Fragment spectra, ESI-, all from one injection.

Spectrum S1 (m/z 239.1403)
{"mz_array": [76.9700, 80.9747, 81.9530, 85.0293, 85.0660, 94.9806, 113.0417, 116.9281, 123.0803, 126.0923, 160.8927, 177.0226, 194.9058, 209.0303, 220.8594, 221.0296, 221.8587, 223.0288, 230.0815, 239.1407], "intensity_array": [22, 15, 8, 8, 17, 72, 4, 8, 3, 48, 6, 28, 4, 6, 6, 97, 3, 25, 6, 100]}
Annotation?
Not annotated. The spectrum may be mixed. It comes off at 4.6 min. Collision energy 40.

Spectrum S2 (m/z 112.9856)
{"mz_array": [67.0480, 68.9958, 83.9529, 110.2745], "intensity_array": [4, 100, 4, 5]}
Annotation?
Neutral losses: CO2 to 68.9958. Likely Trifluoroacetic acid, O=C(O)C(F)(F)F (C2HF3O2, [M-H]-). Likely class: Carboxylic acids and derivatives. It comes off at 4.7 min. Collision energy 40.
Ranked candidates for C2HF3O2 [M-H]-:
- 0.76 Trifluoroacetic acid, O=C(O)C(F)(F)F
- 0.24 something else

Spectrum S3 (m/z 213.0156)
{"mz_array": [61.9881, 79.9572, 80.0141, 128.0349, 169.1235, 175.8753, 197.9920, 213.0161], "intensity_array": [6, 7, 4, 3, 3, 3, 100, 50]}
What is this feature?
Likely formula C7H6N2O6 ([M-H]-, ion C7H5N2O6-). It comes off at 4.7 min. Collision energy 40.

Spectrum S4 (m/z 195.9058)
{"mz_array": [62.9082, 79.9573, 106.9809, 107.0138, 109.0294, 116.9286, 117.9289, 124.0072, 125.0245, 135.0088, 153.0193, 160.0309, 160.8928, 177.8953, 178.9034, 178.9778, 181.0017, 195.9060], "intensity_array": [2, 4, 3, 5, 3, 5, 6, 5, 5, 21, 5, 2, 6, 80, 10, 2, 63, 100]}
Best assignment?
Neutral losses: H2O to 177.8953. It comes off at 4.7 min. Collision energy 40.

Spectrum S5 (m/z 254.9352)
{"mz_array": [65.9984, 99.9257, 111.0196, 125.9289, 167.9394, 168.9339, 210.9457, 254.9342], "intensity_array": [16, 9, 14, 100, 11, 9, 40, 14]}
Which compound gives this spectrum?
Reads as inorganic or metal-containing ion. The spectrum may be mixed. It comes off at 4.6 min. Collision energy 40.

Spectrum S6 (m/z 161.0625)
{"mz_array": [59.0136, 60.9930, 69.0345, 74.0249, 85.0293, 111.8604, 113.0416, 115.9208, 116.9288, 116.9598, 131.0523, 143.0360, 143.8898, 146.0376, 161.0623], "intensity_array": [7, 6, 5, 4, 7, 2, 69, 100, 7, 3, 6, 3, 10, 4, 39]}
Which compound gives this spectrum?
Not annotated. It comes off at 4.6 min. Collision energy 40.

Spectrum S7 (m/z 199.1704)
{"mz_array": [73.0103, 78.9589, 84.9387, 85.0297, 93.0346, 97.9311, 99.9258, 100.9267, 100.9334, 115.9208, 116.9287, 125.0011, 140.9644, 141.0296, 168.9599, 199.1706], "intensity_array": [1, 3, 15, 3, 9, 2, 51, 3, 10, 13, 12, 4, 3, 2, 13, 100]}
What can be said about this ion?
The ion is C12H23O2-. The spectrum may be mixed. It comes off at 4.6 min. Collision energy 40.

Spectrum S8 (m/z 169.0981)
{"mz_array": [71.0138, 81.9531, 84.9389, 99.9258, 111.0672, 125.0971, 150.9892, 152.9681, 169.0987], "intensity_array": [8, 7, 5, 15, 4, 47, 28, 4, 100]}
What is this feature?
Tentative composition C8H13N2O2-. This spectrum alone may not be enough to confirm it. It comes off at 4.6 min. Collision energy 40.

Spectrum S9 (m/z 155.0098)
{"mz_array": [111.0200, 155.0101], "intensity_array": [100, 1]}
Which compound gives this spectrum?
Neutral losses: CO2 to 111.0200. [M-H]- of C5H4N2O4; best candidate, uncertain: Orotic acid, O=C(O)c1cc(O)nc(O)n1. A better scan would help confirm this. It comes off at 4.7 min. Collision energy 40.
Ranked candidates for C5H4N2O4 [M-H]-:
- 0.53 Orotic acid, O=C(O)c1cc(O)nc(O)n1
- 0.47 something else

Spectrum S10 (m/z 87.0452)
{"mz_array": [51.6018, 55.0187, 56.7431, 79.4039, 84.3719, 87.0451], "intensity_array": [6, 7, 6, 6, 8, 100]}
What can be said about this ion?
Neutral losses: CH4O to 55.0187. The ion is C4H7O2-. Possibly formed in the source. It comes off at 4.7 min. Collision energy 40.

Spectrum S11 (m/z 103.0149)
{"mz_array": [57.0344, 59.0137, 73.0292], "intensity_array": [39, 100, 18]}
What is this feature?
Likely formula C2H4N2O3 ([M-H]-, ion C2H3N2O3-). The spectrum may be mixed. It comes off at 4.7 min. Collision energy 40.

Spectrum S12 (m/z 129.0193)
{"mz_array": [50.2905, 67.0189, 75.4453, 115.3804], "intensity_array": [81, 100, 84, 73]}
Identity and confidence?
The ion is C5H5O4-. A better scan would help confirm this. It comes off at 4.7 min. Collision energy 40.

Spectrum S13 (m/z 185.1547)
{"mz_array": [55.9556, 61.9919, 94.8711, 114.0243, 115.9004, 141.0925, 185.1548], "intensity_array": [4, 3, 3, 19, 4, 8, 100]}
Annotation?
Likely formula C11H22O2 ([M-H]-, ion C11H21O2-). It comes off at 4.7 min. Collision energy 40.

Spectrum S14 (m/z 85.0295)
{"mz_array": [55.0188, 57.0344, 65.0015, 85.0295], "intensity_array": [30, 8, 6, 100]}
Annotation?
Neutral losses: CO to 57.0344, CH2O to 55.0188. Likely formula C4H6O2 ([M-H]-, ion C4H5O2-). It comes off at 4.7 min. Collision energy 40.
Ranked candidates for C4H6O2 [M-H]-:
- 0.08 3-methyl-2H-oxet-4-ol, CC1=C(O)OC1
- 0.06 Cyclopropane carboxylic acid, O=C(O)C1CC1
- 0.86 something else

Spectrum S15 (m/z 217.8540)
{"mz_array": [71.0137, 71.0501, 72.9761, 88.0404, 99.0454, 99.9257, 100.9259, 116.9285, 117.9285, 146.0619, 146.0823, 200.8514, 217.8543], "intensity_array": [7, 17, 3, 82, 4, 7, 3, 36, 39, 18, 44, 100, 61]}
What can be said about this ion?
Unassigned. The spectrum may be mixed. It comes off at 4.7 min. Collision energy 40.

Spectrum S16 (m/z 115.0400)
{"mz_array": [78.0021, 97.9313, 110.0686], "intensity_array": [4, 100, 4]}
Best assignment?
Tentative composition C5H7O3-. The spectrum may be mixed. It comes off at 4.7 min. Collision energy 40.

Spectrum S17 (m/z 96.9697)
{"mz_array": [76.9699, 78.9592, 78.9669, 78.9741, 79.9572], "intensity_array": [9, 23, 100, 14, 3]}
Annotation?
Reads as inorganic or metal-containing ion. The spectrum may be mixed. It comes off at 4.6 min. Collision energy 40.

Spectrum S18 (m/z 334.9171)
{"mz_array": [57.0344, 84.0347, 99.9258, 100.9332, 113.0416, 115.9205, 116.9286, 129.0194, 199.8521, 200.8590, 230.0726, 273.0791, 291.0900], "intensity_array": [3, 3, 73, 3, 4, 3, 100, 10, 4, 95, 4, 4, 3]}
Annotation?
Reads as inorganic or metal-containing ion. It comes off at 4.6 min. Collision energy 40.

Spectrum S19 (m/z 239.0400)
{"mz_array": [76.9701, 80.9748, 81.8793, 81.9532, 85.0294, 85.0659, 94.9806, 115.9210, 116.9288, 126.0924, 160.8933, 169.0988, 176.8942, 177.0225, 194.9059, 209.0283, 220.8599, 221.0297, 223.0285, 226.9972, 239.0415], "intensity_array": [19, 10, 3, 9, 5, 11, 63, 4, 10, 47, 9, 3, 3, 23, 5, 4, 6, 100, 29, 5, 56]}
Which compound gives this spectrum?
Neutral losses: H2O to 221.0297. The spectrum may be mixed. It comes off at 4.6 min. Collision energy 40.

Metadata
Instrument: Thermo Q Exactive HF-X Orbitrap
Sample: run type: pooled QC; method: negative ion data-dependent MS/MS; material: Blood (serum); chromatography: HILIC; SeQuant ZIC- pHILIC (150 x 2.1mm,5um)
Data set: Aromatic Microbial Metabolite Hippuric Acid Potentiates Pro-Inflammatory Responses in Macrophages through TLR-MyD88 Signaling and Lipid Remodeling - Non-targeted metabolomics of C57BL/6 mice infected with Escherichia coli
